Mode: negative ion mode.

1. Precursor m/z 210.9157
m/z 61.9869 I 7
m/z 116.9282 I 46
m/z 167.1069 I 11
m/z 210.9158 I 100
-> Likely inorganic or metal-containing ion. tR 218 s. Collision energy 21.5.

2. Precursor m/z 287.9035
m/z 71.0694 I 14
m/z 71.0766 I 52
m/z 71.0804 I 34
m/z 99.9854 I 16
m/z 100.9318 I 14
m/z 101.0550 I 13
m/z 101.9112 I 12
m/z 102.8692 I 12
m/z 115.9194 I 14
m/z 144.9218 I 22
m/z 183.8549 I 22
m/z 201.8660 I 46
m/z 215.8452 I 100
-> Likely inorganic or metal-containing ion. tR 218 s. Collision energy 21.5.

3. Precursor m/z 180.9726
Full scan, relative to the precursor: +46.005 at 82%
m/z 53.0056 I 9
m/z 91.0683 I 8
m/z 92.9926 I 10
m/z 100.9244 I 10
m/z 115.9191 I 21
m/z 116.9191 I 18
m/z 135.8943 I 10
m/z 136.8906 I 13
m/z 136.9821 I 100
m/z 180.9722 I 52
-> Likely inorganic or metal-containing ion. tR 219 s. Collision energy 21.5.

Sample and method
Source: Solanum lycopersicum
MS platform: Thermo Q Exactive Plus Orbitrap
Sample metadata: treatment: control (no waterlogging); method: C30 reversed phase, negative mode; extract: isopropanol/chloroform/methanol lipid extraction; strain: Moneymaker; material: roots
Title: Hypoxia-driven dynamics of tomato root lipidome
